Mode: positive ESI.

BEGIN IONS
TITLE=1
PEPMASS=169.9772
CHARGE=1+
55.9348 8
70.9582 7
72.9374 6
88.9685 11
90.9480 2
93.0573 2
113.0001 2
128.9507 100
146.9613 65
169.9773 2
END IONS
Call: Likely inorganic or metal-containing ion. Observed at 7.2 min.

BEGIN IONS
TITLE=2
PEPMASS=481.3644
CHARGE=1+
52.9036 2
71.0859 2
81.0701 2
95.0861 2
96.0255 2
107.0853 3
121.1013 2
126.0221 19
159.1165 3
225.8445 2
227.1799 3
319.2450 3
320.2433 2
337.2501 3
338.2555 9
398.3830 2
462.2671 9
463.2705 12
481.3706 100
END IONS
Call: By mass alone: 159.1165 C12H15+, 121.1013 C9H13+, 107.0853 C8H11+, 95.0861 C7H11+, 81.0701 C6H9+, 71.0859 C5H11+. No formula scored well. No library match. Observed at 7.1 min.

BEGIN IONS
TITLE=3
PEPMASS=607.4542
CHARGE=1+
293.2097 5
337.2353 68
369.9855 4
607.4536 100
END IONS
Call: Ion formula probably C34H64NaO7+. Observed at 7.2 min.
Peaks: 607.4536 C34H64NaO7+ (precursor); 337.2353 C18H34NaO4+

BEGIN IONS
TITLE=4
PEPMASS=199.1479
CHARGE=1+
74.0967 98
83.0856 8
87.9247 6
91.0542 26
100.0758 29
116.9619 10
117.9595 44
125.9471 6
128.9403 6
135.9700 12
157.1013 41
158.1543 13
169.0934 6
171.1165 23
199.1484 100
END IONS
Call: Ion formula probably C15H19+. Some main peaks are unassigned, so the spectrum may be mixed. Observed at 7.1 min.

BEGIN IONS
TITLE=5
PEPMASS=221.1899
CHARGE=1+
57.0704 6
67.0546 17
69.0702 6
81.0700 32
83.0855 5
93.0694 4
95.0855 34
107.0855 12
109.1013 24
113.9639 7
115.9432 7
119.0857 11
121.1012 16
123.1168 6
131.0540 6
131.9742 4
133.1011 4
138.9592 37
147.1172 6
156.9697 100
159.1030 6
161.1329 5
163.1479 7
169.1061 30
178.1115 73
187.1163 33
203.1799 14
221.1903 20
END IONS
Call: C15H25O+; most likely C15H24O as [M+H]+. No structure assigned. Some main peaks are unassigned, so the spectrum may be mixed. Observed at 7.2 min.

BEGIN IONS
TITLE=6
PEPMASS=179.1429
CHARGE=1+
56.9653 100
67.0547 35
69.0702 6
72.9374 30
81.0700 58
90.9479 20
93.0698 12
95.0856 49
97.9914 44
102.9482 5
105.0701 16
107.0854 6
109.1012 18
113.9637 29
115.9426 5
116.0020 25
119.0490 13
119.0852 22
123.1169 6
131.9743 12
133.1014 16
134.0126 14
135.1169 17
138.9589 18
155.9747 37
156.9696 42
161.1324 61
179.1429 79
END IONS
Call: C12H19O+; most likely C12H18O as [M+H]+. No structure assigned. Observed at 7.2 min.

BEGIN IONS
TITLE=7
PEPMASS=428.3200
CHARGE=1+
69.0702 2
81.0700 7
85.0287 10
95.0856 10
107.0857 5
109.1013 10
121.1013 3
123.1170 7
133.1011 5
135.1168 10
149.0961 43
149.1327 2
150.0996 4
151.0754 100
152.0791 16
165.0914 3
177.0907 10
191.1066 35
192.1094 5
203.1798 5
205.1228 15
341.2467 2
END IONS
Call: By mass alone: 149.0961 C10H13O+, 135.1168 C10H15+, 123.1170 C9H15+, 109.1013 C8H13+, 95.0856 C7H11+, 85.0287 C4H5O2+, 81.0700 C6H9+. Candidate ion formulas, none certain: C24H46NO3S+, score 0.21. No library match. Observed at 6.9 min.

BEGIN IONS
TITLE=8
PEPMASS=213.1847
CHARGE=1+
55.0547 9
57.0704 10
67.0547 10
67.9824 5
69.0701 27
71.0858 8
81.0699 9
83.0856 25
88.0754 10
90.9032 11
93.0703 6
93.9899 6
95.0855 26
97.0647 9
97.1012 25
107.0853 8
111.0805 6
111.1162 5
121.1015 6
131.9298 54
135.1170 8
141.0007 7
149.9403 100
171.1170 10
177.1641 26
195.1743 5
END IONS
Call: Ion formula C13H25O2+; adduct and structure open. Observed at 7.0 min.

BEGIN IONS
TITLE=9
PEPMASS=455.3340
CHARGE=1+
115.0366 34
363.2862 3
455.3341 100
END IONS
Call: C24H48NaO6+; most likely C24H48O6 as [M+Na]+. No structure assigned. Observed at 7.0 min.
Peaks: 455.3341 C24H48NaO6+ (precursor); 363.2862 C21H40NaO3+ (C3H8O3 lost); 115.0366 C3H8NaO3+

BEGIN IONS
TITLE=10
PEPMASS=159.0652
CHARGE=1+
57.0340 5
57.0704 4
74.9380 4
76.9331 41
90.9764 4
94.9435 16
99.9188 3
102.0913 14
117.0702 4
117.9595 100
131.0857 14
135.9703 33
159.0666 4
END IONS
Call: Likely inorganic or metal-containing ion. This scan alone may not settle the call. Observed at 7.2 min.

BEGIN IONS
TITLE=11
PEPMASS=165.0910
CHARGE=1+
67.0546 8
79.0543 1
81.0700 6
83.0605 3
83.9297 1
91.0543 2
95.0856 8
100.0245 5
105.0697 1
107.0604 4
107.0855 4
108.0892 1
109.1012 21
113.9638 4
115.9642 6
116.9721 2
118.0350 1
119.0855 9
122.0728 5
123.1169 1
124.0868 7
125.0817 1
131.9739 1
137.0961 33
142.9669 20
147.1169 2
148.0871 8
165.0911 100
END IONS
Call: [M+H]+ of C10H12O2; best candidate, uncertain: Duroquinone, CC1=C(C)C(=O)C(C)=C(C)C1=O. Observed at 7.1 min.
Structure candidates for C10H12O2 [M+H]+, most likely first: 0.60 Duroquinone, CC1=C(C)C(=O)C(C)=C(C)C1=O; 0.04 CC1=C2CCC(C)C=C2OC1=O; 0.36 none of these
Peaks: 165.0911 C10H13O2+ (precursor); 137.0961 C9H13O+ (CO lost); 122.0728 C8H10O+•; 119.0855 C9H11+ (CH2O2 lost); 109.1012 C8H13+ (C2O2 lost); 107.0855 C8H11+ (C2H2O2 lost); 95.0856 C7H11+ (C3H2O2 lost); 91.0543 C7H7+ (C3H6O2 lost); 81.0700 C6H9+ (C4H4O2 lost); 67.0546 C5H7+ (C5H6O2 lost)

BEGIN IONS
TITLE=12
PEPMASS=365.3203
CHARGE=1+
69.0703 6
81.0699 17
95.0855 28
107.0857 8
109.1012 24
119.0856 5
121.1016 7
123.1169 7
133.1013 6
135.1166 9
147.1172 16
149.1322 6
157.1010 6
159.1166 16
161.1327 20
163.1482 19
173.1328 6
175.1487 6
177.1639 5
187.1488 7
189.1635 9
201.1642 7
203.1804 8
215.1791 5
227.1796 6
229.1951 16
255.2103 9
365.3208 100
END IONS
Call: Ion formula probably C27H41+. Observed at 7.1 min.
Peaks: 365.3208 C27H41+ (precursor); 255.2103 C19H27+; 229.1951 C17H25+; 227.1796 C17H23+; 215.1791 C16H23+; 203.1804 C15H23+; 201.1642 C15H21+; 189.1635 C14H21+; 187.1488 C14H19+; 177.1639 C13H21+; 175.1487 C13H19+; 173.1328 C13H17+; 163.1482 C12H19+; 161.1327 C12H17+; 159.1166 C12H15+; 157.1010 C12H13+; 149.1322 C11H17+; 147.1172 C11H15+; 135.1166 C10H15+; 133.1013 C10H13+; 123.1169 C9H15+; 121.1016 C9H13+; 119.0856 C9H11+; 109.1012 C8H13+; 107.0857 C8H11+; 95.0855 C7H11+; 81.0699 C6H9+; 69.0703 C5H9+

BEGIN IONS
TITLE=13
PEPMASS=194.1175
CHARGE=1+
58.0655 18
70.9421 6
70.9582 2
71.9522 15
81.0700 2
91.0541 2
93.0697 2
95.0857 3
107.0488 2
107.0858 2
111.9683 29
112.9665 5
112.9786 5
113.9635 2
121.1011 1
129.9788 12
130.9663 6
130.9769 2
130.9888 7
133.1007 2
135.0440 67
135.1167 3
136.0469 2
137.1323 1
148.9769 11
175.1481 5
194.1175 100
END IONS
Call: [M]+ of C11H16NO2; best candidate, uncertain: (4-carboxyphenyl)methyl-trimethylazanium, C[N+](C)(C)Cc1ccc(C(=O)O)cc1. Observed at 7.1 min.
Structure candidates for C11H16NO2 [M]+, most likely first: 0.51 (4-carboxyphenyl)methyl-trimethylazanium, C[N+](C)(C)Cc1ccc(C(=O)O)cc1; 0.49 none of these
Peaks: 194.1175 C11H16NO2+ (precursor); 135.1167 C10H15+ (CHNO2 lost); 135.0440 C8H7O2+ (C3H9N lost); 58.0655 C3H8N+

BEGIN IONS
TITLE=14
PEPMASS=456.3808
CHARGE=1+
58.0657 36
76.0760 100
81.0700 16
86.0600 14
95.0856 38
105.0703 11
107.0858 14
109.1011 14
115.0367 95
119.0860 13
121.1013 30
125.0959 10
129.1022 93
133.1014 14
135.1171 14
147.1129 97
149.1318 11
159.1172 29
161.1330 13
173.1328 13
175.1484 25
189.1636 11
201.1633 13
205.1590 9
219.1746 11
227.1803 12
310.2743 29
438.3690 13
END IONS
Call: By mass alone: 173.1328 C13H17+, 161.1330 C12H17+, 159.1172 C12H15+, 149.1318 C11H17+, 147.1129 C6H15N2O2+, 135.1171 C10H15+, 133.1014 C10H13+, 129.1022 C6H13N2O+, 121.1013 C9H13+, 119.0860 C9H11+, 109.1011 C8H13+, 107.0858 C8H11+, 105.0703 C8H9+, 95.0856 C7H11+, 86.0600 C4H8NO+, 81.0700 C6H9+, 76.0760 C3H10NO+, 58.0657 C3H8N+. No formula scored well. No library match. Observed at 7.1 min.

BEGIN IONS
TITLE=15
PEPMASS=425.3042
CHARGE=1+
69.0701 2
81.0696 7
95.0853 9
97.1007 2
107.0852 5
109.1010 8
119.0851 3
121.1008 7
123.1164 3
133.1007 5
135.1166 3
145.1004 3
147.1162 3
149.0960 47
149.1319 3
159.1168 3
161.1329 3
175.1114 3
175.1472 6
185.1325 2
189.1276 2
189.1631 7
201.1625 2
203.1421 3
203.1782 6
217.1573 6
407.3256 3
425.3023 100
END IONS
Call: Candidate ion formulas, none certain: C28H41O3+, score 0.78. If C28H41O3+: assigned ions: 203.1421 C14H19O+, 189.1631 C14H21+, 189.1276 C13H17O+, 185.1325 C14H17+, 175.1472 C13H19+, 175.1114 C12H15O+, 161.1329 C12H17+, 159.1168 C12H15+, 149.1319 C11H17+, 149.0960 C10H13O+, 147.1162 C11H15+, 145.1004 C11H13+, 135.1166 C10H15+, 133.1007 C10H13+, 123.1164 C9H15+, 121.1008 C9H13+, 119.0851 C9H11+, 109.1010 C8H13+, 107.0852 C8H11+, 97.1007 C7H13+, 95.0853 C7H11+, 81.0696 C6H9+, 69.0701 C5H9+. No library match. Observed at 6.9 min.

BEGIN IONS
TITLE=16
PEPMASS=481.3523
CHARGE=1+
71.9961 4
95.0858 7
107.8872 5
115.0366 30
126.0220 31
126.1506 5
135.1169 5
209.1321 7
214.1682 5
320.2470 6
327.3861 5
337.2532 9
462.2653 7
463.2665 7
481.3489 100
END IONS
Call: By mass alone: 135.1169 C10H15+, 95.0858 C7H11+. No formula scored well. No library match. Observed at 7.2 min.

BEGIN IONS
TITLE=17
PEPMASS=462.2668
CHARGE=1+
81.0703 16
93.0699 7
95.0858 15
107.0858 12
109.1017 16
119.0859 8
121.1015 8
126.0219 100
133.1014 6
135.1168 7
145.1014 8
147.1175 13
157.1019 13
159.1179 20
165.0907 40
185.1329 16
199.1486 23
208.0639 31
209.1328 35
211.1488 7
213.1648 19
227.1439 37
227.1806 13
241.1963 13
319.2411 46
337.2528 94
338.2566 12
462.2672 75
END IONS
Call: Ion formula probably C26H40NO4S+. Observed at 7.1 min.
Peaks: 462.2672 C26H40NO4S+ (precursor); 337.2528 C24H33O+; 319.2411 C24H31+; 227.1439 C16H19O+; 211.1488 C16H19+; 209.1328 C16H17+; 208.0639 C7H14NO4S+; 199.1486 C15H19+; 185.1329 C14H17+; 165.0907 C10H13O2+; 157.1019 C12H13+; 147.1175 C11H15+; 145.1014 C11H13+; 135.1168 C10H15+; 133.1014 C10H13+; 126.0219 C2H8NO3S+; 121.1015 C9H13+; 119.0859 C9H11+; 109.1017 C8H13+; 107.0858 C8H11+; 95.0858 C7H11+; 93.0699 C7H9+; 81.0703 C6H9+

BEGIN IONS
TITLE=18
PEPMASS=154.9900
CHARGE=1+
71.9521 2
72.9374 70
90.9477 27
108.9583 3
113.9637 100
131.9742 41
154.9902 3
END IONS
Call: Likely inorganic or metal-containing ion. Observed at 7.0 min.

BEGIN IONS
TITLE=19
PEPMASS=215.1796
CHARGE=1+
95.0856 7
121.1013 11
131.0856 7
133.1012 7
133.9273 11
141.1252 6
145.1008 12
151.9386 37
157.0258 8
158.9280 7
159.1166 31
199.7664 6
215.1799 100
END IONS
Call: Ion formula C16H23+; adduct and structure open. This scan alone may not settle the call. Observed at 6.9 min.
Peaks: 215.1799 C16H23+ (precursor); 159.1166 C12H15+ (C4H8 lost); 145.1008 C11H13+ (C5H10 lost); 133.1012 C10H13+ (C6H10 lost); 131.0856 C10H11+ (C6H12 lost); 121.1013 C9H13+ (C7H10 lost); 95.0856 C7H11+

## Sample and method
Source: Mus musculus
Acquired on: Q Exactive
Study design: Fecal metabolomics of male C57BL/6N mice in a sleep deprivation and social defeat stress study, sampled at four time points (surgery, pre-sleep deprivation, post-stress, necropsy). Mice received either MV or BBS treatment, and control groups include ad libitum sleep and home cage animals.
Sample: treatment: MV; time: surgery; strain: C57BL/6N; extract: methanol-water (1:1); sleep: sleep deprivation; latitude and longitude as deposited: 42.06 N, 87.67 W; material: stool; method: C18 reverse phase, positive mode, Q Exactive
Dataset: ONR Primary - Stool
MassIVE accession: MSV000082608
